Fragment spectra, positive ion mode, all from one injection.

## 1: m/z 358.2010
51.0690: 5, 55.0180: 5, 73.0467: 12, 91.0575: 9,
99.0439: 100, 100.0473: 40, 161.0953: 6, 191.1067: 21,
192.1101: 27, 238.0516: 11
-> [M+NH4]+ of C21H24O4, probably Bisphenol A diglycidyl ether, CC(C)(c1ccc(OCC2CO2)cc1)c1ccc(OCC2CO2)cc1. Likely class: Benzene and substituted derivatives. It comes off at 11.3 min.
Assigned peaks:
- 55.0180: C3H3O+
- 99.0439: C5H7O2+
- 161.0953: C11H13O+ (loss of C10H15NO3)
- 191.1067: C12H15O2+ from *C(C)(C)c1ccc(OCC2CO2)cc1
Structure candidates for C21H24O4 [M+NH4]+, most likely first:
- Bisphenol A diglycidyl ether, CC(C)(c1ccc(OCC2CO2)cc1)c1ccc(OCC2CO2)cc1, p=72%
- C=CC(=O)OCCOc1ccc(C(C)(C)c2ccc(OC)cc2)cc1, p=6%
- not listed, p=22%

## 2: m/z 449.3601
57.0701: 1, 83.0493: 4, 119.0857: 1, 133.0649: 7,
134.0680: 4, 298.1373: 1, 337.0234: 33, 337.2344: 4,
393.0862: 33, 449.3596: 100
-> Ion formula probably C26H50NaO4+. It comes off at 11.2 min.

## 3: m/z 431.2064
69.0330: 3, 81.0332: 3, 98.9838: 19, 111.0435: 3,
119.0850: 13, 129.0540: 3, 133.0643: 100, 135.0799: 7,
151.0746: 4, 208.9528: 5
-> C24H31O7+; most likely C24H30O7 as [M+H]+. No structure assigned. Likely class: Benzene and substituted derivatives. It comes off at 11.3 min.
Assigned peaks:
- 119.0850: C9H11+
- 133.0643: C9H9O+
- 135.0799: C9H11O+

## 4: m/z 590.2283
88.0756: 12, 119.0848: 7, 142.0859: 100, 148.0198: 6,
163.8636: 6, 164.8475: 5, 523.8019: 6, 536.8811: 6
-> Fragments with one fitting formula: 142.0859 C7H12NO2+, 119.0848 C9H11+, 88.0756 C4H10NO+. Tentative formulas, best first: C22H40NO17+, score 0.39. It comes off at 10.9 min.

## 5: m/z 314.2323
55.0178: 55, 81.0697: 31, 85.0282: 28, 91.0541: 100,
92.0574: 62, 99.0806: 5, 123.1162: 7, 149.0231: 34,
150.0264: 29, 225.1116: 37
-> Fragments with one fitting formula: 123.1162 C9H15+, 99.0806 C6H11O+, 91.0541 C7H7+, 85.0282 C4H5O2+, 81.0697 C6H9+, 55.0178 C3H3O+. Often a marker: 91.0541 (benzyl or tropylium); isomers are possible. It comes off at 10.7 min.

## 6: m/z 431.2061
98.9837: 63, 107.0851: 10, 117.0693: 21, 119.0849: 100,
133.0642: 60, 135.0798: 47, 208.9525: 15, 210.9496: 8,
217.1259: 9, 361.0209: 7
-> Fragments with one fitting formula: 135.0798 C9H11O+, 119.0849 C9H11+, 117.0693 C9H9+, 107.0851 C8H11+. It comes off at 10.7 min.

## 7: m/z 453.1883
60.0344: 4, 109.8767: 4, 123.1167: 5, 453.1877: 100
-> Ion formula probably C24H30NaO7+. This ion alone may not settle the call. It comes off at 10.7 min.

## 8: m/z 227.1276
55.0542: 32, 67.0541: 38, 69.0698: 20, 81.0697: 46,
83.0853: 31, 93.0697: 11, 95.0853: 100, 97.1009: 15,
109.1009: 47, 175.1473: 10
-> C12H19O4+; most likely C12H18O4 as [M+H]+. No structure assigned. It comes off at 11.3 min.
Assigned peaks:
- 55.0542: C4H7+ (loss of C8H12O4)
- 67.0541: C5H7+ (loss of C7H12O4)
- 69.0698: C5H9+ (loss of C7H10O4)
- 81.0697: C6H9+ (loss of C6H10O4)
- 83.0853: C6H11+ (loss of C6H8O4)
- 93.0697: C7H9+ (loss of C5H10O4)
- 95.0853: C7H11+ (loss of C5H8O4)
- 97.1009: C7H13+ (loss of C5H6O4)
- 109.1009: C8H13+ (loss of C4H6O4)

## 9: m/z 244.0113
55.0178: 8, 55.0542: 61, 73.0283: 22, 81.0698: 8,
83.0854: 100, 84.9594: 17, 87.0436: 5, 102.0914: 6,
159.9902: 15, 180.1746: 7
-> Fragments with one fitting formula: 73.0283 C3H5O2+, 55.0178 C3H3O+. It comes off at 10.9 min.

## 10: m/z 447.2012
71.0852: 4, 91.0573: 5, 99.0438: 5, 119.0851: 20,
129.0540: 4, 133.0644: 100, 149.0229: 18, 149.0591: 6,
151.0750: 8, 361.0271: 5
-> C24H31O8+; most likely C24H30O8 as [M+H]+. No structure assigned. It comes off at 10.5 min.
Assigned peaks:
- 71.0852: C5H11+
- 99.0438: C5H7O2+
- 119.0851: C9H11+
- 133.0644: C9H9O+
- 149.0229: C8H5O3+
- 149.0591: C9H9O2+
- 151.0750: C9H11O2+

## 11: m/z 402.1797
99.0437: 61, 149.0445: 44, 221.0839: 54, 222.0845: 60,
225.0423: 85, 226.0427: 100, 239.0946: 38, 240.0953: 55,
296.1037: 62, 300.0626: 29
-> Fragments with one fitting formula: 99.0437 C5H7O2+. It comes off at 10.6 min.

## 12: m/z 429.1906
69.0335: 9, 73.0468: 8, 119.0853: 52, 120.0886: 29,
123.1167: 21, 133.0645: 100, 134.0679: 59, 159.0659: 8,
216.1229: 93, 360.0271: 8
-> Ion formula probably C24H29O7+. This ion alone may not settle the call. Some main peaks are unassigned, so the spectrum may be mixed. It comes off at 10.6 min.

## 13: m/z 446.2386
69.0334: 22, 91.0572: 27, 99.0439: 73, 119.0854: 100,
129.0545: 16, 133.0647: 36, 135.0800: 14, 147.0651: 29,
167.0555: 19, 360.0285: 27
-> C21H36NO9+; most likely C21H32O9 as [M+NH4]+. No structure assigned. It comes off at 10.8 min.
Assigned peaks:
- 69.0334: C4H5O+
- 99.0439: C5H7O2+
- 119.0854: C9H11+
- 129.0545: C6H9O3+
- 133.0647: C9H9O+
- 135.0800: C9H11O+
- 147.0651: C6H11O4+
- 167.0555: C5H11O6+

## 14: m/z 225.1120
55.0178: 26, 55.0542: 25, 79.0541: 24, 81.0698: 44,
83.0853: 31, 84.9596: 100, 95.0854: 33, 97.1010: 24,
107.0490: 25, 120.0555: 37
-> Ion formula probably C12H17O4+. It comes off at 10.8 min.
Assigned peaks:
- 55.0178: C3H3O+ (loss of C9H14O3)
- 55.0542: C4H7+ (loss of C8H10O4)
- 79.0541: C6H7+ (loss of C6H10O4)
- 81.0698: C6H9+ (loss of C6H8O4)
- 83.0853: C6H11+ (loss of C6H6O4)
- 95.0854: C7H11+ (loss of C5H6O4)
- 97.1010: C7H13+ (loss of C5H4O4)
- 107.0490: C7H7O+ (loss of C5H10O3)

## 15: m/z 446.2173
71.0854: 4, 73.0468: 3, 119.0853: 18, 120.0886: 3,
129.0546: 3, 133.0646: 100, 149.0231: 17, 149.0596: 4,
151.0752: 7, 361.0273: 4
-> C24H32NO7+; most likely C24H28O7 as [M+NH4]+. No structure assigned. It comes off at 11.0 min.
Assigned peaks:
- 71.0854: C5H11+
- 119.0853: C9H11+
- 133.0646: C9H9O+
- 149.0231: C8H5O3+
- 151.0752: C9H11O2+

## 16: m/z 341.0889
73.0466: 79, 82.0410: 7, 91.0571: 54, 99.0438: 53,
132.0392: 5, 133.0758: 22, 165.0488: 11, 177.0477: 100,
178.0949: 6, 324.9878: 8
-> Fragments with one fitting formula: 133.0758 C8H9N2+, 99.0438 C5H7O2+. It comes off at 11.1 min.

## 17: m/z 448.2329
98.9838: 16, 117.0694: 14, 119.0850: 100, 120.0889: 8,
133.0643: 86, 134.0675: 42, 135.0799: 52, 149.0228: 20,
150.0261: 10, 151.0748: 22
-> Ion formula probably C24H34NO7+. It comes off at 10.6 min.
Assigned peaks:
- 117.0694: C9H9+
- 119.0850: C9H11+
- 133.0643: C9H9O+
- 135.0799: C9H11O+
- 149.0228: C8H5O3+
- 151.0748: C9H11O2+

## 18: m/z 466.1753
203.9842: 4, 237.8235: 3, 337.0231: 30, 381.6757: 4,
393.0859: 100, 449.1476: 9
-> Unknown. It comes off at 10.9 min.

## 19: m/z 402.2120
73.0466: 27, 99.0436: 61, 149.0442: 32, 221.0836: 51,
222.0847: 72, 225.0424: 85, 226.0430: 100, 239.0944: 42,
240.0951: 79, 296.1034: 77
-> Likely siloxane background ion. This scan alone may not settle the call. It comes off at 10.9 min.

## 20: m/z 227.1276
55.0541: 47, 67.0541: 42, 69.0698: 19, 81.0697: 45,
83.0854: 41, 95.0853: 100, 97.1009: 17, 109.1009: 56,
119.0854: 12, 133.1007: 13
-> C12H19O4+; most likely C12H18O4 as [M+H]+. No structure assigned. It comes off at 10.7 min.
Assigned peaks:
- 55.0541: C4H7+ (loss of C8H12O4)
- 67.0541: C5H7+ (loss of C7H12O4)
- 69.0698: C5H9+ (loss of C7H10O4)
- 81.0697: C6H9+ (loss of C6H10O4)
- 83.0854: C6H11+ (loss of C6H8O4)
- 95.0853: C7H11+ (loss of C5H8O4)
- 97.1009: C7H13+ (loss of C5H6O4)
- 109.1009: C8H13+ (loss of C4H6O4)
- 119.0854: C9H11+ (loss of C3H8O4)
- 133.1007: C10H13+ (loss of C2H6O4)

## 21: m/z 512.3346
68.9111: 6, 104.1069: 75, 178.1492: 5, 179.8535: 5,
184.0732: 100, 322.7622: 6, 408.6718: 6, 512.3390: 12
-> C24H51NO8P+; most likely C24H50NO8P as [M+H]+. No structure assigned. Likely class: Glycerophospholipids. It comes off at 11.3 min.
Assigned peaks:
- 104.1069: C5H14NO+
- 184.0732: C5H15NO4P+
- 512.3390: C24H51NO8P+ (precursor)
Structure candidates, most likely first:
- CCCCCCCCCCCCCCCC(=O)OCC(COP(=O)(O)OCC[N+](C)(C)C)OO as [M]+, p=7%
- CCCCCCCCCCCCC(O)OCC(COP(=O)(O)OCC[N+](C)(C)C)OC(=O)CC as [M]+, p=4%
- CCCCCCCCOCC(COP(=O)([O-])OCC[N+](C)(C)C)OCCCCCCCC(=O)O as [M+H]+ (in silico), p=3%
- CCCCCCCCOC(COCCCCCCCC(=O)O)COP(=O)([O-])OCC[N+](C)(C)C as [M+H]+ (in silico), p=3%
- not listed, p=83%

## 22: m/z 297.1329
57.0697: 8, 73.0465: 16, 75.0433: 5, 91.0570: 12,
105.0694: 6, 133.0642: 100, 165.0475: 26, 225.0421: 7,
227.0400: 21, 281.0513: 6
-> Ion formula probably C15H21O6+. It comes off at 10.3 min.
Assigned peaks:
- 57.0697: C4H9+
- 75.0433: C3H7O2+
- 105.0694: C8H9+ (loss of C7H12O6)
- 133.0642: C9H9O+ (loss of C6H12O5)

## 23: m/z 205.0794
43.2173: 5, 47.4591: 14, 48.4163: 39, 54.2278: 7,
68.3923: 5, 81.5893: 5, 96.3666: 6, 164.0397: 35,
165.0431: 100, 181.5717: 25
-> C11H13N2S+; most likely C11H12N2S as [M+H]+. No structure assigned. Some main peaks are unassigned, so the spectrum may be mixed. It comes off at 10.7 min.

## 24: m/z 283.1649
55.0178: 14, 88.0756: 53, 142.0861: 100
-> Ion formula probably C14H23N2O4+. It comes off at 11.0 min.
Assigned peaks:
- 55.0178: C3H3O+
- 88.0756: C4H10NO+ (loss of C10H13NO3)
- 142.0861: C7H12NO2+ (loss of C7H11NO2)

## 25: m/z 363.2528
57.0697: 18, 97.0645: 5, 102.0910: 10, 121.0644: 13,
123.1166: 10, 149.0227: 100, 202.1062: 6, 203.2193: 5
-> Likely Diheptyl phthalate, CCCCCCCOC(=O)c1ccccc1C(=O)OCCCCCCC or a close isomer (C22H34O4, [M+H]+). Likely class: Benzene and substituted derivatives. It comes off at 10.3 min.
Assigned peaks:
- 57.0697: C4H9+
- 97.0645: C6H9O+
- 121.0644: C8H9O+
- 123.1166: C9H15+
- 149.0227: C8H5O3+
Structure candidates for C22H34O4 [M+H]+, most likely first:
- Diheptyl phthalate, CCCCCCCOC(=O)c1ccccc1C(=O)OCCCCCCC, p=75%
- Diisoheptyl phthalate, CC(C)CCCCOC(=O)c1ccccc1C(=O)OCCCCC(C)C, p=9%
- not listed, p=16%

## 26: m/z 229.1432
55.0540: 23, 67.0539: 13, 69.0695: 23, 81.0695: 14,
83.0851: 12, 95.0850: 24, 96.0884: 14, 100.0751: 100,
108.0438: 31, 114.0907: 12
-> Ion formula probably C12H21O4+. This ion alone may not settle the call. Some main peaks are unassigned, so the spectrum may be mixed. It comes off at 10.6 min.

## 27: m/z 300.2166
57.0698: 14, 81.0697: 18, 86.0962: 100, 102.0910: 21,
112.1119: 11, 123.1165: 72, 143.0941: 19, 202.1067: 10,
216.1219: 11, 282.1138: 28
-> Ion formula probably C16H30NO4+. It comes off at 10.6 min.
Assigned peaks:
- 57.0698: C4H9+
- 81.0697: C6H9+
- 86.0962: C5H12N+
- 102.0910: C5H12NO+ (loss of C11H18O3)
- 112.1119: C7H14N+ (loss of C9H16O4)
- 123.1165: C9H15+ (loss of C7H15NO4)
- 202.1067: C9H16NO4+ (loss of C7H14)
- 216.1219: C10H18NO4+ (loss of C6H12)
Structure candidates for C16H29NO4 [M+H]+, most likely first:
- CC(=O)CCC(=O)OC1CC(C)(C)N(CCO)C(C)(C)C1, p=4%
- CCN1C(C)(C)CC(OC(=O)CCCC(=O)O)CC1(C)C (in silico), p=4%
- CCN1C(C)(C)CC(OC(=O)CCC(=O)OC)CC1(C)C, p=3%
- not listed, p=89%

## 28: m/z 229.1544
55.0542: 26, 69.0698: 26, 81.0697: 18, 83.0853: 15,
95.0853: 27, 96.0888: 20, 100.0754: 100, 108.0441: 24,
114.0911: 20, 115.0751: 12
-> Ion formula probably C11H21N2O3+. It comes off at 11.3 min.
Assigned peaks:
- 55.0542: C4H7+ (loss of C7H14N2O3)
- 69.0698: C5H9+ (loss of C6H12N2O3)
- 81.0697: C6H9+ (loss of C5H12N2O3)
- 83.0853: C6H11+ (loss of C5H10N2O3)
- 95.0853: C7H11+ (loss of C4H10N2O3)
- 100.0754: C5H10NO+ (loss of C6H11NO2)
- 108.0441: C6H6NO+ (loss of C5H15NO2)
- 114.0911: C6H12NO+ (loss of C5H9NO2)
- 115.0751: C6H11O2+ (loss of C5H10N2O)

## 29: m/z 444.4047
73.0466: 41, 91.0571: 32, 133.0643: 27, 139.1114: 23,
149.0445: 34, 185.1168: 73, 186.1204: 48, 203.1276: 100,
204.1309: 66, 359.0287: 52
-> C26H54NO4+; most likely C26H50O4 as [M+NH4]+. No structure assigned. Some main peaks are unassigned, so the spectrum may be mixed. It comes off at 11.0 min.

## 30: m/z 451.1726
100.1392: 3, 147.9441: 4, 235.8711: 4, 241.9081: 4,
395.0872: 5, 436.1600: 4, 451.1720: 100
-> Ion formula probably C24H28NaO7+. This ion alone may not settle the call. It comes off at 10.8 min.

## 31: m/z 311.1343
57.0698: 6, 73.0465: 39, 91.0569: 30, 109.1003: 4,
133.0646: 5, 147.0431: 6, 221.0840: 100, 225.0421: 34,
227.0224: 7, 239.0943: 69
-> Likely siloxane background ion. It comes off at 10.4 min.

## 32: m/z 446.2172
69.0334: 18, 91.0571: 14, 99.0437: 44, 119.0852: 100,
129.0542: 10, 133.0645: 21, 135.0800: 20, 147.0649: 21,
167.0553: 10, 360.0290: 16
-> C24H32NO7+; most likely C24H28O7 as [M+NH4]+. No structure assigned. This scan alone may not settle the call. It comes off at 11.4 min.
Assigned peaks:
- 69.0334: C4H5O+
- 99.0437: C5H7O2+
- 119.0852: C9H11+
- 129.0542: C6H9O3+
- 133.0645: C9H9O+
- 135.0800: C9H11O+
- 147.0649: C6H11O4+
- 167.0553: C5H11O6+

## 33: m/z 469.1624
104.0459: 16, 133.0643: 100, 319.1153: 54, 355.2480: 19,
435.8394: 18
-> C24H30KO7+; most likely C24H30O7 as [M+K]+. No structure assigned. Likely class: Benzene and substituted derivatives. This ion alone may not settle the call. It comes off at 11.4 min.
Assigned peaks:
- 133.0643: C9H9O+
- 319.1153: C12H24KO7+ (loss of C12H6)

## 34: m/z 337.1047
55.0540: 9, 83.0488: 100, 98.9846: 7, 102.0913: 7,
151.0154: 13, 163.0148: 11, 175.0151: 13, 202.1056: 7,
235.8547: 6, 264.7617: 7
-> Fragments with one fitting formula: 102.0913 C5H12NO+, 83.0488 C5H7O+, 55.0540 C4H7+. It comes off at 11.2 min.

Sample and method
Organism: Homo sapiens
MS platform: Orbitrap Eclipse
Material: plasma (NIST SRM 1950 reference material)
Study: Maximizing MS/MS Acquisition for Lipidomics Using Capillary Separation and Orbitrap Tribrid Mass Spectrometer
